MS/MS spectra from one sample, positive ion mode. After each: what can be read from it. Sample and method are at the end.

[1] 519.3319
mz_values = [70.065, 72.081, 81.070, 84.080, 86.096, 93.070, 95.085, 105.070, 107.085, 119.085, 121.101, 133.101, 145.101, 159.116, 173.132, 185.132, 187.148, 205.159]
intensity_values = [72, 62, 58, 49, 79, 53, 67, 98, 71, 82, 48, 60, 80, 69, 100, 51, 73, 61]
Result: By mass alone: 173.132 C13H17+, 159.116 C12H15+, 145.101 C11H13+, 133.101 C10H13+, 121.101 C9H13+, 119.085 C9H11+, 107.085 C8H11+, 105.070 C8H9+, 95.085 C7H11+, 93.070 C7H9+, 86.096 C5H12N+, 84.080 C5H10N+, 81.070 C6H9+, 72.081 C4H10N+, 70.065 C4H8N+. Possible markers: 86.096 (leucine or isoleucine immonium), 84.080 (lysine or pipecolate immonium), 70.065 (proline immonium). Formula candidates: C31H43N4O3+ 0.12. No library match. CE 27.5.

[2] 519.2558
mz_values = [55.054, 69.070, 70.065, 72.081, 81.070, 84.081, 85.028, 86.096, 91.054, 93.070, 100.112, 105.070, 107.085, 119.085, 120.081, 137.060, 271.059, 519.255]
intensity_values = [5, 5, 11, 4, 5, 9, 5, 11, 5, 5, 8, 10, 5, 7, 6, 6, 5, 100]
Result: By mass alone: 120.081 C8H10N+, 119.085 C9H11+, 107.085 C8H11+, 105.070 C8H9+, 100.112 C6H14N+, 93.070 C7H9+, 91.054 C7H7+, 86.096 C5H12N+, 85.028 C4H5O2+, 84.081 C5H10N+, 81.070 C6H9+, 72.081 C4H10N+, 70.065 C4H8N+, 69.070 C5H9+, 55.054 C4H7+. Possible markers: 120.081 (phenylalanine immonium), 91.054 (benzyl or tropylium), 86.096 (leucine or isoleucine immonium). No confident formula. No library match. CE 27.5.

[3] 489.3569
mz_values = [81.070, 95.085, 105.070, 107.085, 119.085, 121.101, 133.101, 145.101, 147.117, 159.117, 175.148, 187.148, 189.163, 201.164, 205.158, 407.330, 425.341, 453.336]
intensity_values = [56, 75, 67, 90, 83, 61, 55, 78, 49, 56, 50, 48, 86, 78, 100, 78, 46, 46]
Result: C30H49O5+; most likely C30H48O5 as [M+H]+. No structure assigned. Class: Prenol lipids. CE 27.5.
Possible structures for C30H48O5 [M+H]+ (probability): euscaphic acid, CC1CCC2(C(=O)O)CCC3(C)C(=CCC4C5(C)CC(O)C(O)C(C)(C)C5CCC43C)C2C1(C)O, p=11% | Asiatic Acid, CC1CCC2(C(=O)O)CCC3(C)C(=CCC4C5(C)CC(O)C(O)C(C)(CO)C5CCC43C)C2C1C, p=9% | CC1CC(C(=O)O)C2CCC3(C)C(=CCC4C5(C)CC(O)C(O)C(C)(CO)C5CCC43C)C2C1C, p=5% | CC1CCC2(C(=O)O)CCC3(C)C(=CCC4C5(C)CCC(O)(O)C(C)(CO)C5CCC43C)C2C1C, p=3% | arjunic acid, CC1(C)CCC2(C(=O)O)CCC3(C)C(=CCC4C5(C)CC(O)C(O)C(C)(C)C5CCC43C)C2C1O, p=3% | none of these, p=69%
Assigned peaks: 81.070 = C6H9+ | 95.085 = C7H11+ | 105.070 = C8H9+ | 107.085 = C8H11+ | 119.085 = C9H11+ | 121.101 = C9H13+ | 133.101 = C10H13+ | 145.101 = C11H13+ | 147.117 = C11H15+ | 159.117 = C12H15+ | 175.148 = C13H19+ | 187.148 = C14H19+ | 189.163 = C14H21+ | 201.164 = C15H21+ | 205.158 = C14H21O+ | 407.330 = C29H43O+ (CH6O4 lost) | 425.341 = C29H45O2+ (CH2O2 + H2O lost) | 453.336 = C30H45O3+ (2 H2O lost)

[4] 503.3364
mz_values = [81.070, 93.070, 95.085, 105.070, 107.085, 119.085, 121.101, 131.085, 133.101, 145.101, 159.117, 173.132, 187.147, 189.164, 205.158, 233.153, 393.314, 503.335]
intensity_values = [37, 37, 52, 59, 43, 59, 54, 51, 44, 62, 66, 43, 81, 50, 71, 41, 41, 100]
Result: By mass alone: 173.132 C13H17+, 159.117 C12H15+, 145.101 C11H13+, 133.101 C10H13+, 131.085 C10H11+, 121.101 C9H13+, 119.085 C9H11+, 107.085 C8H11+, 105.070 C8H9+, 95.085 C7H11+, 93.070 C7H9+, 81.070 C6H9+. No confident formula. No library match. CE 27.5.

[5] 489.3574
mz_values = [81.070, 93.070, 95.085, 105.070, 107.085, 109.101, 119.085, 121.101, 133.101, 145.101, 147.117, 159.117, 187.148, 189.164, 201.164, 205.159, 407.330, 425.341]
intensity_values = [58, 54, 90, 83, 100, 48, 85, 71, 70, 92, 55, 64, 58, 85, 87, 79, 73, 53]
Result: C30H49O5+; most likely C30H48O5 as [M+H]+. No structure assigned. Class: Prenol lipids. CE 27.5.
Possible structures for C30H48O5 [M+H]+ (probability): euscaphic acid, CC1CCC2(C(=O)O)CCC3(C)C(=CCC4C5(C)CC(O)C(O)C(C)(C)C5CCC43C)C2C1(C)O, p=11% | Asiatic Acid, CC1CCC2(C(=O)O)CCC3(C)C(=CCC4C5(C)CC(O)C(O)C(C)(CO)C5CCC43C)C2C1C, p=9% | CC1CC(C(=O)O)C2CCC3(C)C(=CCC4C5(C)CC(O)C(O)C(C)(CO)C5CCC43C)C2C1C, p=5% | CC1CCC2(C(=O)O)CCC3(C)C(=CCC4C5(C)CCC(O)(O)C(C)(CO)C5CCC43C)C2C1C, p=3% | arjunic acid, CC1(C)CCC2(C(=O)O)CCC3(C)C(=CCC4C5(C)CC(O)C(O)C(C)(C)C5CCC43C)C2C1O, p=3% | none of these, p=69%
Assigned peaks: 81.070 = C6H9+ | 93.070 = C7H9+ | 95.085 = C7H11+ | 105.070 = C8H9+ | 107.085 = C8H11+ | 109.101 = C8H13+ | 119.085 = C9H11+ | 121.101 = C9H13+ | 133.101 = C10H13+ | 145.101 = C11H13+ | 147.117 = C11H15+ | 159.117 = C12H15+ | 187.148 = C14H19+ | 189.164 = C14H21+ | 201.164 = C15H21+ | 205.159 = C14H21O+ | 407.330 = C29H43O+ (CH6O4 lost) | 425.341 = C29H45O2+ (CH2O2 + H2O lost)

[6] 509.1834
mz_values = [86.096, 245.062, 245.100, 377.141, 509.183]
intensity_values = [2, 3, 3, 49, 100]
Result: Best ion formula, uncertain: C19H34NaO14+. CE 27.5.
Assigned peaks: 245.062 = C8H14NaO7+ | 377.141 = C14H26NaO10+ | 509.183 = precursor

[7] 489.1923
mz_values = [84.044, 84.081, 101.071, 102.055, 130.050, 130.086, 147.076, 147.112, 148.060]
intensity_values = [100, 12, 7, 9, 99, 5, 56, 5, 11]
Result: By mass alone: 148.060 C5H10NO4+, 147.076 C5H11N2O3+, 130.086 C6H12NO2+, 130.050 C5H8NO3+, 102.055 C4H8NO2+, 101.071 C4H9N2O+, 84.081 C5H10N+, 84.044 C4H6NO+. Possible markers: 84.044 (glutamate or glutamine fragment). No confident formula. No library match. CE 27.5.

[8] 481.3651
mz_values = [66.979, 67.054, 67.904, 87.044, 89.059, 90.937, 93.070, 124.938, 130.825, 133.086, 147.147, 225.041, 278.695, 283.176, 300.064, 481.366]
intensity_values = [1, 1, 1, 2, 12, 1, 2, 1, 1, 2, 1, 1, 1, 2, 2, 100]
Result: By mass alone: 133.086 C6H13O3+, 93.070 C7H9+, 89.059 C4H9O2+, 87.044 C4H7O2+, 67.054 C5H7+. Possible markers: 133.086 (polyethylene glycol unit), 89.059 (polyethylene glycol unit). No confident formula. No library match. CE 27.5.

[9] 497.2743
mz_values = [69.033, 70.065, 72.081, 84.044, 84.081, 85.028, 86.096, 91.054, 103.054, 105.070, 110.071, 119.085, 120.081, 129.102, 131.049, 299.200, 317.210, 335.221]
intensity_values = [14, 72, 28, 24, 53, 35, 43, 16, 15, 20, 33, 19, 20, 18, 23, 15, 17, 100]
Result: Precursor loses C6H10O5 to 335.221, C6H12O6 to 317.210. By mass alone: 129.102 C6H13N2O+, 120.081 C8H10N+, 119.085 C9H11+, 110.071 C5H8N3+, 105.070 C8H9+, 103.054 C8H7+, 91.054 C7H7+, 86.096 C5H12N+, 85.028 C4H5O2+, 84.081 C5H10N+, 84.044 C4H6NO+, 72.081 C4H10N+, 70.065 C4H8N+, 69.033 C4H5O+. Possible markers: 120.081 (phenylalanine immonium), 110.071 (histidine immonium), 91.054 (benzyl or tropylium). No confident formula. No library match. CE 27.5.

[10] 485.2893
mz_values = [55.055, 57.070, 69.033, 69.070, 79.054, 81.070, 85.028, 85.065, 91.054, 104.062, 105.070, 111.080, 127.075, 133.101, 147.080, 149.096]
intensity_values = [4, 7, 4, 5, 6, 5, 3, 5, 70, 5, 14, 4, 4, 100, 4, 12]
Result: [M+H]+ of C29H40O6, probably CCCc1ccc(C2OC(C(O)CO)C3OC(c4ccc(CCC)cc4)OC(CCC)C3O2)cc1. Class: Benzene and substituted derivatives. CE 27.5.
Possible structures for C29H40O6 [M+H]+ (probability): CCCc1ccc(C2OC(C(O)CO)C3OC(c4ccc(CCC)cc4)OC(CCC)C3O2)cc1, p=72% | none of these, p=28%
Assigned peaks: 55.055 = C4H7+ | 57.070 = C4H9+ | 69.070 = C5H9+ | 79.054 = C6H7+ | 81.070 = C6H9+ | 85.065 = C5H9O+ | 91.054 = C7H7+ benzyl/tropylium | 105.070 = C8H9+ | 111.080 = C7H11O+ | 133.101 = C10H13+ | 149.096 = C10H13O+

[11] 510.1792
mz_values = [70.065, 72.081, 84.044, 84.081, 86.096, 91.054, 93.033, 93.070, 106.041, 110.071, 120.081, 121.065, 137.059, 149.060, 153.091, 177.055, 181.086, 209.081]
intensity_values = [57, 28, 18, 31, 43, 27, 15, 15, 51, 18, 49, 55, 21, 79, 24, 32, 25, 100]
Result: By mass alone: 153.091 C9H13O2+, 121.065 C8H9O+, 120.081 C8H10N+, 110.071 C5H8N3+, 93.070 C7H9+, 93.033 C6H5O+, 91.054 C7H7+, 86.096 C5H12N+, 84.081 C5H10N+, 84.044 C4H6NO+, 72.081 C4H10N+, 70.065 C4H8N+. Possible markers: 120.081 (phenylalanine immonium), 110.071 (histidine immonium), 91.054 (benzyl or tropylium). No confident formula. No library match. CE 27.5.

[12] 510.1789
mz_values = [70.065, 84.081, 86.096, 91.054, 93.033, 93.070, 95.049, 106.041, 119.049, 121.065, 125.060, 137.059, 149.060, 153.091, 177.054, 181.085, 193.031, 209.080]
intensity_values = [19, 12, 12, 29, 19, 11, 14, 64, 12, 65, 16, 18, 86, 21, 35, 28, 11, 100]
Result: Formula candidates: C24H32NO9S+ 0.53; C18H33NNaO14+ 0.46. Assuming C24H32NO9S+: main product ions: 209.080 C11H13O4+, 193.031 C10H9O2S+, 181.085 C10H13O3+, 177.054 C10H9O3+, 153.091 C9H13O2+, 149.060 C9H9O2+, 137.059 C8H9O2+, 125.060 C7H9O2+, 121.065 C8H9O+, 119.049 C8H7O+, 95.049 C6H7O+, 93.070 C7H9+, 93.033 C6H5O+, 91.054 C7H7+. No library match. CE 27.5.

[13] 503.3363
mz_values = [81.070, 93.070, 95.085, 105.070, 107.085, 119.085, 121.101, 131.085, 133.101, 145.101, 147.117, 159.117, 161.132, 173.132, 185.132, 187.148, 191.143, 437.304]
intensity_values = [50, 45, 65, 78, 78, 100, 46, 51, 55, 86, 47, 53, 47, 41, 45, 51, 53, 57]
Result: By mass alone: 173.132 C13H17+, 161.132 C12H17+, 159.117 C12H15+, 147.117 C11H15+, 145.101 C11H13+, 133.101 C10H13+, 131.085 C10H11+, 121.101 C9H13+, 119.085 C9H11+, 107.085 C8H11+, 105.070 C8H9+, 95.085 C7H11+, 93.070 C7H9+, 81.070 C6H9+. No confident formula. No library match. CE 27.5.

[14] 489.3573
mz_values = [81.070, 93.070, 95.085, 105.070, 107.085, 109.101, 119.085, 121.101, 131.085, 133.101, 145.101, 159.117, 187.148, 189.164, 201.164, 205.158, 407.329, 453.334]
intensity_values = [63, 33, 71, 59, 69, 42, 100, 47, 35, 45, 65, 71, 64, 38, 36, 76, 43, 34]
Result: C30H49O5+; most likely C30H48O5 as [M+H]+. No structure assigned. Class: Prenol lipids. CE 27.5.
Possible structures for C30H48O5 [M+H]+ (probability): euscaphic acid, CC1CCC2(C(=O)O)CCC3(C)C(=CCC4C5(C)CC(O)C(O)C(C)(C)C5CCC43C)C2C1(C)O, p=11% | Asiatic Acid, CC1CCC2(C(=O)O)CCC3(C)C(=CCC4C5(C)CC(O)C(O)C(C)(CO)C5CCC43C)C2C1C, p=9% | CC1CC(C(=O)O)C2CCC3(C)C(=CCC4C5(C)CC(O)C(O)C(C)(CO)C5CCC43C)C2C1C, p=5% | CC1CCC2(C(=O)O)CCC3(C)C(=CCC4C5(C)CCC(O)(O)C(C)(CO)C5CCC43C)C2C1C, p=3% | arjunic acid, CC1(C)CCC2(C(=O)O)CCC3(C)C(=CCC4C5(C)CC(O)C(O)C(C)(C)C5CCC43C)C2C1O, p=3% | none of these, p=69%
Assigned peaks: 81.070 = C6H9+ | 93.070 = C7H9+ | 95.085 = C7H11+ | 105.070 = C8H9+ | 107.085 = C8H11+ | 109.101 = C8H13+ | 119.085 = C9H11+ | 121.101 = C9H13+ | 131.085 = C10H11+ | 133.101 = C10H13+ | 145.101 = C11H13+ | 159.117 = C12H15+ | 187.148 = C14H19+ | 189.164 = C14H21+ | 201.164 = C15H21+ | 205.158 = C14H21O+ | 407.329 = C29H43O+ (CH6O4 lost) | 453.334 = C30H45O3+ (2 H2O lost)

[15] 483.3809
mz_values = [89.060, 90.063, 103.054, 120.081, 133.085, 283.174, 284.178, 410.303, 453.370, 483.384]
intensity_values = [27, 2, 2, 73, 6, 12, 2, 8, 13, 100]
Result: Precursor loses CH2O to 453.370. By mass alone: 133.085 C6H13O3+, 120.081 C8H10N+, 89.060 C4H9O2+. Possible markers: 120.081 (phenylalanine immonium), 89.060 (polyethylene glycol unit). No confident formula. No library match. CE 27.5.

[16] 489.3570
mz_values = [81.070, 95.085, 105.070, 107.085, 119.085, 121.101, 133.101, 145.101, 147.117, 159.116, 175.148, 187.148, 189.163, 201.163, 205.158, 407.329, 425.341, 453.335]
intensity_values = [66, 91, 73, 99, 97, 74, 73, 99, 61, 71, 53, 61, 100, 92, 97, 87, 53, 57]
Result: Likely euscaphic acid, CC1CCC2(C(=O)O)CCC3(C)C(=CCC4C5(C)CC(O)C(O)C(C)(C)C5CCC43C)C2C1(C)O or a close isomer (C30H48O5, [M+H]+). Class: Prenol lipids. CE 27.5.
Possible structures for C30H48O5 [M+H]+ (probability): euscaphic acid, CC1CCC2(C(=O)O)CCC3(C)C(=CCC4C5(C)CC(O)C(O)C(C)(C)C5CCC43C)C2C1(C)O, p=48% | arjunic acid, CC1(C)CCC2(C(=O)O)CCC3(C)C(=CCC4C5(C)CC(O)C(O)C(C)(C)C5CCC43C)C2C1O, p=7% | CC(C(=O)O)C1(O)CCC2C3=CCC4C5(C)CC(O)C(O)C(C)(C)C5CCC4(C)C3(C)CCC21C, p=4% | CC1(C)CCC2(C(=O)O)CCC3(C)C(=CCC4C5(C)CC(O)C(O)C(C)(C)C5CCC43C)C2(O)C1, p=4% | none of these, p=37%
Assigned peaks: 81.070 = C6H9+ | 95.085 = C7H11+ | 105.070 = C8H9+ | 107.085 = C8H11+ | 119.085 = C9H11+ | 121.101 = C9H13+ | 133.101 = C10H13+ | 145.101 = C11H13+ | 147.117 = C11H15+ | 159.116 = C12H15+ | 175.148 = C13H19+ | 187.148 = C14H19+ | 189.163 = C14H21+ | 201.163 = C15H21+ | 205.158 = C14H21O+ | 407.329 = C29H43O+ (CH6O4 lost) | 425.341 = C29H45O2+ (CH2O2 + H2O lost) | 453.335 = C30H45O3+ (2 H2O lost)

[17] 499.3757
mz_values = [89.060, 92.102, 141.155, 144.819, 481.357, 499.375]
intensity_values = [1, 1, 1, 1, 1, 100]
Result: Best ion formula, uncertain: C30H52NaO4+. CE 27.5.

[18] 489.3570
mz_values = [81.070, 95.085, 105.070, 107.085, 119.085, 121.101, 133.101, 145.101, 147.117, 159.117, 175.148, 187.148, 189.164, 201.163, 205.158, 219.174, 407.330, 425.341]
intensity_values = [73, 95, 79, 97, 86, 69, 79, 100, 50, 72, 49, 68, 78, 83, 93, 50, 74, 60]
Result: Precursor loses CH2O2 + H2O to 425.341. By mass alone: 159.117 C12H15+, 147.117 C11H15+, 145.101 C11H13+, 133.101 C10H13+, 121.101 C9H13+, 119.085 C9H11+, 107.085 C8H11+, 105.070 C8H9+, 95.085 C7H11+, 81.070 C6H9+. No confident formula. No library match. CE 27.5.

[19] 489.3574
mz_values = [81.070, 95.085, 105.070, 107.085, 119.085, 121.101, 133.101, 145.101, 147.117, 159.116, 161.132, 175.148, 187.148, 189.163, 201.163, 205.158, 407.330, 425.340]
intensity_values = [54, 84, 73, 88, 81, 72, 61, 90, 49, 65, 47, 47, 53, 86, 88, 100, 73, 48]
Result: C30H49O5+; most likely C30H48O5 as [M+H]+. No structure assigned. Class: Prenol lipids. CE 27.5.
Possible structures for C30H48O5 [M+H]+ (probability): euscaphic acid, CC1CCC2(C(=O)O)CCC3(C)C(=CCC4C5(C)CC(O)C(O)C(C)(C)C5CCC43C)C2C1(C)O, p=11% | Asiatic Acid, CC1CCC2(C(=O)O)CCC3(C)C(=CCC4C5(C)CC(O)C(O)C(C)(CO)C5CCC43C)C2C1C, p=9% | CC1CC(C(=O)O)C2CCC3(C)C(=CCC4C5(C)CC(O)C(O)C(C)(CO)C5CCC43C)C2C1C, p=5% | CC1CCC2(C(=O)O)CCC3(C)C(=CCC4C5(C)CCC(O)(O)C(C)(CO)C5CCC43C)C2C1C, p=3% | arjunic acid, CC1(C)CCC2(C(=O)O)CCC3(C)C(=CCC4C5(C)CC(O)C(O)C(C)(C)C5CCC43C)C2C1O, p=3% | none of these, p=69%
Assigned peaks: 81.070 = C6H9+ | 95.085 = C7H11+ | 105.070 = C8H9+ | 107.085 = C8H11+ | 119.085 = C9H11+ | 121.101 = C9H13+ | 133.101 = C10H13+ | 145.101 = C11H13+ | 147.117 = C11H15+ | 159.116 = C12H15+ | 161.132 = C12H17+ | 175.148 = C13H19+ | 187.148 = C14H19+ | 189.163 = C14H21+ | 201.163 = C15H21+ | 205.158 = C14H21O+ | 407.330 = C29H43O+ (CH6O4 lost) | 425.340 = C29H45O2+ (CH2O2 + H2O lost)

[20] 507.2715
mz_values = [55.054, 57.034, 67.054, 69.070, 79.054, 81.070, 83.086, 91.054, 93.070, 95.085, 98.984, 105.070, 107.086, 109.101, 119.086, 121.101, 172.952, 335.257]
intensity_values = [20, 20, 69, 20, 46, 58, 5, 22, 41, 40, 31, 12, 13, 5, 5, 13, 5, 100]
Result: Likely the lipid LPG 18:3 (C24H43O9P, [M+H]+). CE 27.5.
Assigned peaks: 55.054 = C4H7+ | 57.034 = C3H5O+ | 67.054 = C5H7+ | 69.070 = C5H9+ | 79.054 = C6H7+ | 81.070 = C6H9+ | 83.086 = C6H11+ | 91.054 = C7H7+ | 93.070 = C7H9+ | 95.085 = C7H11+ | 98.984 = H4O4P+ | 105.070 = C8H9+ | 107.086 = C8H11+ | 109.101 = C8H13+ | 119.086 = C9H11+ | 121.101 = C9H13+ | 335.257 = C21H35O3+

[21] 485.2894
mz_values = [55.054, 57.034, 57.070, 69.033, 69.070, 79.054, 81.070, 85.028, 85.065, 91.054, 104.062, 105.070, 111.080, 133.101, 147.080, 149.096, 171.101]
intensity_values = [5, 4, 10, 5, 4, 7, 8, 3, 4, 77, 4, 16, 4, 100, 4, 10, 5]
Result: Likely CCCc1ccc(C2OC(C(O)CO)C3OC(c4ccc(CCC)cc4)OC(CCC)C3O2)cc1 or a close isomer (C29H40O6, [M+H]+). CE 27.5.
Possible structures for C29H40O6 [M+H]+ (probability): CCCc1ccc(C2OC(C(O)CO)C3OC(c4ccc(CCC)cc4)OC(CCC)C3O2)cc1, p=48% | CCCCC1OC(c2ccc(CCC)cc2)OC2C(C(O)CO)OC(c3ccc(CC)cc3)OC12 (in silico), p=3% | none of these, p=49%
Assigned peaks: 55.054 = C4H7+ | 57.070 = C4H9+ | 69.033 = C4H5O+ | 69.070 = C5H9+ | 79.054 = C6H7+ | 81.070 = C6H9+ | 91.054 = C7H7+ | 105.070 = C8H9+ | 111.080 = C7H11O+ | 133.101 = C10H13+ | 147.080 = C10H11O+ | 149.096 = C10H13O+ | 171.101 = C9H15O3+

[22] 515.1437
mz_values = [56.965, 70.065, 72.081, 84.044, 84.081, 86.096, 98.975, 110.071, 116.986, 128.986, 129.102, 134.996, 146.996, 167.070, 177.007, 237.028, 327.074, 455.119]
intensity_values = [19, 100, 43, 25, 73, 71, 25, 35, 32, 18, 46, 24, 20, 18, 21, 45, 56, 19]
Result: By mass alone: 129.102 C6H13N2O+, 110.071 C5H8N3+, 86.096 C5H12N+, 84.081 C5H10N+, 84.044 C4H6NO+, 72.081 C4H10N+, 70.065 C4H8N+. Possible markers: 110.071 (histidine immonium), 86.096 (leucine or isoleucine immonium), 84.081 (lysine or pipecolate immonium). Formula candidates: C20H27N4O10S+ 0.18. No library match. CE 27.5.

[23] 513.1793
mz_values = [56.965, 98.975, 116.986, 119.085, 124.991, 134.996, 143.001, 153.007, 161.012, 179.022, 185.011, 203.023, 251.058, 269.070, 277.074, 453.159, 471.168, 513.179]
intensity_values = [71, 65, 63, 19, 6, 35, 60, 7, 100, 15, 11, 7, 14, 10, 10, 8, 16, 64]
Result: Precursor loses C2H2O to 471.168. By mass alone: 119.085 C9H11+. No confident formula. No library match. CE 27.5.

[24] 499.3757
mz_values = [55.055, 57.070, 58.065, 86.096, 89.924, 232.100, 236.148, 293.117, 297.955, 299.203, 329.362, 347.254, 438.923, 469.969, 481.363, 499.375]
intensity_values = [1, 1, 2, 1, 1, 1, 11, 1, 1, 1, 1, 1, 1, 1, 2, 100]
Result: Precursor loses H2O to 481.363. By mass alone: 86.096 C5H12N+, 58.065 C3H8N+, 57.070 C4H9+, 55.055 C4H7+. Formula candidates: C27H51N2O6+ 0.14. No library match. CE 27.5.

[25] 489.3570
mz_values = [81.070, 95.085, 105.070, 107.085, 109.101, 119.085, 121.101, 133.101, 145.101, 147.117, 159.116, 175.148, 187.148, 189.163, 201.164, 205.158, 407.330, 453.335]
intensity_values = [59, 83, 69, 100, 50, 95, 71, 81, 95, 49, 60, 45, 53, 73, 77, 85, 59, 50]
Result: C30H49O5+; most likely C30H48O5 as [M+H]+. No structure assigned. Class: Prenol lipids. CE 27.5.
Possible structures for C30H48O5 [M+H]+ (probability): euscaphic acid, CC1CCC2(C(=O)O)CCC3(C)C(=CCC4C5(C)CC(O)C(O)C(C)(C)C5CCC43C)C2C1(C)O, p=11% | Asiatic Acid, CC1CCC2(C(=O)O)CCC3(C)C(=CCC4C5(C)CC(O)C(O)C(C)(CO)C5CCC43C)C2C1C, p=9% | CC1CC(C(=O)O)C2CCC3(C)C(=CCC4C5(C)CC(O)C(O)C(C)(CO)C5CCC43C)C2C1C, p=5% | CC1CCC2(C(=O)O)CCC3(C)C(=CCC4C5(C)CCC(O)(O)C(C)(CO)C5CCC43C)C2C1C, p=3% | arjunic acid, CC1(C)CCC2(C(=O)O)CCC3(C)C(=CCC4C5(C)CC(O)C(O)C(C)(C)C5CCC43C)C2C1O, p=3% | none of these, p=69%
Assigned peaks: 81.070 = C6H9+ | 95.085 = C7H11+ | 105.070 = C8H9+ | 107.085 = C8H11+ | 109.101 = C8H13+ | 119.085 = C9H11+ | 121.101 = C9H13+ | 133.101 = C10H13+ | 145.101 = C11H13+ | 147.117 = C11H15+ | 159.116 = C12H15+ | 175.148 = C13H19+ | 187.148 = C14H19+ | 189.163 = C14H21+ | 201.164 = C15H21+ | 205.158 = C14H21O+ | 407.330 = C29H43O+ (CH6O4 lost) | 453.335 = C30H45O3+ (2 H2O lost)

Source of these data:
Species named by the depositors: Manihot esculenta
Acquired on: Q Exactive
Project: Reference metabolome of Manihot esculenta, several tissues, redundant spectra removed
